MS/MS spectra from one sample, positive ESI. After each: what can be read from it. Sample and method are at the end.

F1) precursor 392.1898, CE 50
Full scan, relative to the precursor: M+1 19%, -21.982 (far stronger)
(279.1057 100) (C10H16N4NaO4+ loss of C6H11NO);(235.0808 35) (C8H12N4NaO3+ loss of C8H15NO2);(178.0592 34) (C6H9N3NaO2+);(142.0479 33) (C4H9NNaO3+);(70.0652 30) (C4H8N+);(261.0963 29) (C10H14N4NaO3+ loss of C6H13NO2);(132.0532 21) (C5H7N3Na+);(291.1436 18) (C14H22NNaO4+•);(392.1892 16) (C16H27N5NaO5+ (precursor));(348.1647 15) (C14H23N5NaO4+ loss of C2H4O);(217.0694 14) (C8H10N4NaO2+ loss of C8H17NO3);(98.0214 14) (C2H5NNaO2+);(110.0715 11) (C5H8N3+);(183.1624 10)
Annotation: [M+Na]+ of C16H27N5O5; a weak lead is CCC(C)C(NC(=O)C(Cc1cnc[nH]1)NC(=O)C(N)C(C)O)C(=O)O or something close to it. Likely class: Polypeptides. (p = 0.52). tR 9.8 min.

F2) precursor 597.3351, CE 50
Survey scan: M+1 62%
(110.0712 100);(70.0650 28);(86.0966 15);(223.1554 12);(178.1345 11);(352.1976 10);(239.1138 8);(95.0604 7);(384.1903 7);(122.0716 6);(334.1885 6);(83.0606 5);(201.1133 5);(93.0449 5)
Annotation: By mass alone: 122.0716 C6H8N3+, 110.0712 C5H8N3+, 95.0604 C5H7N2+, 86.0966 C5H12N+, 83.0606 C4H7N2+, 70.0650 C4H8N+. tR 9.8 min.

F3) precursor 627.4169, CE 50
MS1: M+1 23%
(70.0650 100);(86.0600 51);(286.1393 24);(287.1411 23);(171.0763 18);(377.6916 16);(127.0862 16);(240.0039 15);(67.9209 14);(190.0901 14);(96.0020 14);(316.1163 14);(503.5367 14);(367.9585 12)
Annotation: By mass alone: 171.0763 C7H11N2O3+, 127.0862 C6H11N2O+, 86.0600 C4H8NO+, 70.0650 C4H8N+. tR 10.0 min.

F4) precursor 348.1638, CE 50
(86.0964 100) (C5H12N+);(211.1053 77) (C8H16N2NaO3+ loss of C6H7N3O);(178.0584 60) (C6H9N3NaO2+ loss of C8H14N2O2);(70.0651 53) (C4H8N+);(136.0618 48) (C5H6N5+);(72.0807 39) (C4H10N+);(348.1608 34) (C14H23N5NaO4+ (precursor));(84.0806 31) (C5H10N+);(74.0601 27) (C3H8NO+);(84.0442 23) (C4H6NO+);(98.0212 22) (C2H5NNaO2+);(68.0874 17)
Annotation: [M+Na]+ of C14H23N5O4; a weak lead is CCC(C)C(NC(=O)CN)C(=O)NC(Cc1cnc[nH]1)C(=O)O or something close to it. This ion alone may not settle the call. (p = 0.51) The spectrum may be mixed. tR 10.5 min.

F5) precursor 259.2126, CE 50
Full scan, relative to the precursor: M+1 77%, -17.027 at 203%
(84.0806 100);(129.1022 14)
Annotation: By mass alone: 129.1022 C6H13N2O+, 84.0806 C5H10N+. tR 10.7 min.

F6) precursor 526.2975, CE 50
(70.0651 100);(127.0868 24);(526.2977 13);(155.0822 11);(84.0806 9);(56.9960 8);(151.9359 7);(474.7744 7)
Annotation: By mass alone: 127.0868 C6H11N2O+, 84.0806 C5H10N+, 70.0651 C4H8N+. The spectrum may be mixed. tR 12.0 min.

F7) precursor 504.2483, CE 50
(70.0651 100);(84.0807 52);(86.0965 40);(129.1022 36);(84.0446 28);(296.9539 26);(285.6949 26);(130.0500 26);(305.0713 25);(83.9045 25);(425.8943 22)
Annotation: By mass alone: 130.0500 C5H8NO3+, 129.1022 C6H13N2O+, 86.0965 C5H12N+, 84.0807 C5H10N+, 84.0446 C4H6NO+, 70.0651 C4H8N+. tR 12.0 min.

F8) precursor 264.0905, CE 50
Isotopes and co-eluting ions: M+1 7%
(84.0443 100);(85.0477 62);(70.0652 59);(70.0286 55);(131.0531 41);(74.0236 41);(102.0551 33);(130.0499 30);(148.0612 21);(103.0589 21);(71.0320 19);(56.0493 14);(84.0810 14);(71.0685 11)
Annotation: Likely formula C9H14N2O7 ([M+H]+, ion C9H15N2O7+). What was isolated is the M+1 isotope of that ion. (p = 0.93). tR 12.7 min.

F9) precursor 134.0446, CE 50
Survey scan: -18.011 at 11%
(88.0213 100);(74.0235 86) (C2H4NO2+ loss of C2H4O2);(88.0394 48) (C3H6NO2+ loss of CH2O2);(44.0494 19) (C2H6N+ loss of C2H2O4)
Annotation: [M+H]+ of C4H7NO4; best candidate, uncertain: Aspartic acid, NC(CC(=O)O)C(=O)O. (p = 0.60). tR 12.9 min.
Candidates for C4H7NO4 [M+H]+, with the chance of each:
0.60 Aspartic acid, NC(CC(=O)O)C(=O)O
0.40 something else

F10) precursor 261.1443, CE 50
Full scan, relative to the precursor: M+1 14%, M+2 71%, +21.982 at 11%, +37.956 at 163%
(86.0964 100) (C5H12N+ loss of C6H9NO5);(84.0810 33) (C5H10N+ loss of C6H11NO5);(85.0841 19);(84.0444 14) (C4H6NO+ loss of C7H15NO4);(120.0804 13) (C8H10N+ loss of C3H11NO5);(69.0700 12) (C5H9+ loss of C6H12N2O5);(147.1111 10)
Annotation: [M+H]+ of C11H20N2O5; a weak lead is Leu-Glu, CC(C)CC(N)C(=O)NC(CCC(=O)O)C(=O)O or something close to it. Likely class: Carboxylic acids and derivatives. (p = 0.69). tR 12.9 min.
Candidates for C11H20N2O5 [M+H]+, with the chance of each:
0.16 Isoleucylglutamate, CCC(C)C(N)C(=O)NC(CCC(=O)O)C(=O)O
0.08 Leu-Glu, CC(C)CC(N)C(=O)NC(CCC(=O)O)C(=O)O
0.76 something else

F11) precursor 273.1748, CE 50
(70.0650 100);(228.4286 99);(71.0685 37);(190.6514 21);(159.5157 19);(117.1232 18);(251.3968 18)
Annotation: Composition C11H22N5O3+; not identified further. What was isolated is the M+1 isotope of that ion. tR 13.0 min.

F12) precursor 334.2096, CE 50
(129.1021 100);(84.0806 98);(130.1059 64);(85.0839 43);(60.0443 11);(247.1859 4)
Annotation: By mass alone: 129.1021 C6H13N2O+, 84.0806 C5H10N+, 60.0443 C2H6NO+. The spectrum may be mixed. tR 13.1 min.

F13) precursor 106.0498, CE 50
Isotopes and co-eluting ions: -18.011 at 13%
(60.0443 100) (C2H6NO+ loss of CH2O2);(88.0395 12) (C3H6NO2+ loss of H2O);(42.0338 10) (C2H4N+ loss of CH2O2 + H2O);(40.9369 7);(84.8927 6);(49.0504 6)
Annotation: Likely SERINE, NC(CO)C(=O)O (C3H7NO3, [M+H]+). Likely class: Carboxylic acids and derivatives. (p = 0.72). tR 13.1 min.
Candidates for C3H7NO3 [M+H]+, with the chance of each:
0.72 SERINE, NC(CO)C(=O)O
0.28 something else

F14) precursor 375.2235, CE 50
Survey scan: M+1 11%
(84.0806 100) (C5H10N+);(129.1022 72) (C6H13N2O+);(72.0805 31) (C4H10N+);(228.4014 28);(228.4339 25);(54.3267 6)
Annotation: Likely formula C16H30N4O6 ([M+H]+, ion C16H31N4O6+). (p = 0.99). tR 13.5 min.
Candidates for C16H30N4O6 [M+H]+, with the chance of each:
0.49 Lys-Glu-Val, CC(C)C(NC(=O)C(CCC(=O)O)NC(=O)C(N)CCCCN)C(=O)O
0.04 Glu-Lys-Val, CC(C)C(NC(=O)C(CCCCN)NC(=O)C(N)CCC(=O)O)C(=O)O
0.47 something else

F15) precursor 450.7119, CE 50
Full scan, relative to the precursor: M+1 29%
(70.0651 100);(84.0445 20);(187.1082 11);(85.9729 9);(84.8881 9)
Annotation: By mass alone: 84.0445 C4H6NO+, 70.0651 C4H8N+. tR 13.8 min.

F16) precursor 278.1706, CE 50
(70.0650 100) (C4H8N+);(71.0684 35);(278.1719 21) (C11H24N3O5+ (precursor));(60.0556 19);(261.1451 11) (C11H21N2O5+ loss of NH3);(74.0601 11) (C3H8NO+);(175.1186 10);(112.0866 9) (C5H10N3+ loss of C6H14O5);(177.1234 9) (C7H17N2O3+ loss of C4H7NO2);(72.0718 8);(115.0864 7) (C5H11N2O+ loss of C6H13NO4);(84.0807 6) (C5H10N+ loss of C6H14N2O5)
Annotation: Tentative composition C11H24N3O5+. This ion alone may not settle the call. (p = 0.78) The spectrum may be mixed. tR 13.9 min.

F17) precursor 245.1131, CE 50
(86.0964 100) (C5H12N+ loss of C5H5NO5);(70.0651 95) (C4H8N+ loss of C6H9NO5);(69.0701 9) (C5H9+ loss of C5H8N2O5);(236.9404 5);(61.9581 5)
Annotation: Tentative composition C10H17N2O5+. Likely class: Carboxylic acids and derivatives. (p = 0.63) The spectrum may be mixed. tR 14.2 min.
Candidates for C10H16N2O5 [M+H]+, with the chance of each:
0.13 Prolylglutamic acid, O=C(O)CCC(NC(=O)C1CCCN1)C(=O)O
0.03 Glu-Pro, NC(CCC(=O)O)C(=O)N1CCCC1C(=O)O
0.84 something else

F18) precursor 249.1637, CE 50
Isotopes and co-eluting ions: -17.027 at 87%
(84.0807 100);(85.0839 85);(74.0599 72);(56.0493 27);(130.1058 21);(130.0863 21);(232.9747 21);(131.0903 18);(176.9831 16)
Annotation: Likely formula C10H21N3O4 ([M+H]+, ion C10H22N3O4+). Likely class: Carboxylic acids and derivatives. What was isolated is the M+1 isotope of that ion. (p = 0.89). tR 14.3 min.

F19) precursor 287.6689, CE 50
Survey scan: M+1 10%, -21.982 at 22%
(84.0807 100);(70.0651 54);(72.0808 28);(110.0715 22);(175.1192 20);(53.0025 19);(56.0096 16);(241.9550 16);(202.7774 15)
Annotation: By mass alone: 84.0807 C5H10N+, 72.0808 C4H10N+, 70.0651 C4H8N+. tR 15.0 min.

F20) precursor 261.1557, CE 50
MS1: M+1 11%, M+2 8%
(84.0806 100) (C5H10N+ loss of C5H11N3O4);(70.0650 49) (C4H8N+ loss of C6H13N3O4);(85.0840 7);(60.0556 7);(175.1183 5) (C6H15N4O2+ loss of C4H6O2)
Annotation: Likely formula C10H20N4O4 ([M+H]+, ion C10H21N4O4+). Likely class: Carboxylic acids and derivatives. (p = 0.78). tR 15.0 min.

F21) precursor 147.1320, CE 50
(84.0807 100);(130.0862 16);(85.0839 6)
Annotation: [M+H]+ of C6H15N3O; best candidate, uncertain: Lysinamide, NCCCCC(N)C(N)=O. What was isolated is the M+1 isotope of that ion. (p = 0.61) The spectrum may be mixed. tR 15.3 min.

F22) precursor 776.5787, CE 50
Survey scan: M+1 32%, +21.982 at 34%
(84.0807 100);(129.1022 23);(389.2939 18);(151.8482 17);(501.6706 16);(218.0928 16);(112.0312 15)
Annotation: By mass alone: 129.1022 C6H13N2O+, 84.0807 C5H10N+. tR 15.8 min.

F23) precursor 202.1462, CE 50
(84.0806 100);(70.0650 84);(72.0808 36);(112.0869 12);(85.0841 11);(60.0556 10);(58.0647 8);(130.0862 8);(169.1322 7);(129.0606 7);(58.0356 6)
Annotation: No annotation. tR 15.8 min.

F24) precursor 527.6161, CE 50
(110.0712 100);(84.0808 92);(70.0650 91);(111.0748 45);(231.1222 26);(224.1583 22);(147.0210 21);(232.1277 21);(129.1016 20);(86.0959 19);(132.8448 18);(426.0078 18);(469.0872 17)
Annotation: By mass alone: 110.0712 C5H8N3+, 86.0959 C5H12N+, 84.0808 C5H10N+, 70.0650 C4H8N+. The spectrum may be mixed. tR 15.8 min.

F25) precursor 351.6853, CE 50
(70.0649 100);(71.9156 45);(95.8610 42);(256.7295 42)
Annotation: Reads as inorganic or metal-containing ion. (p = 0.65). tR 17.1 min.

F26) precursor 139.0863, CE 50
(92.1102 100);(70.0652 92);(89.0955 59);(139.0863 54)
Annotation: Tentative composition C7H11N2O+. The spectrum may be mixed. tR 19.4 min.

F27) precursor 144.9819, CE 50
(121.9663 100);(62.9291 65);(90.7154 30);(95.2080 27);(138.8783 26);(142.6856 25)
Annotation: Reads as inorganic or metal-containing ion. This scan alone may not settle the call. (p = 0.78). tR 19.5 min.

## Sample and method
Acquired on: Thermo Orbitrap Exploris 240
Sample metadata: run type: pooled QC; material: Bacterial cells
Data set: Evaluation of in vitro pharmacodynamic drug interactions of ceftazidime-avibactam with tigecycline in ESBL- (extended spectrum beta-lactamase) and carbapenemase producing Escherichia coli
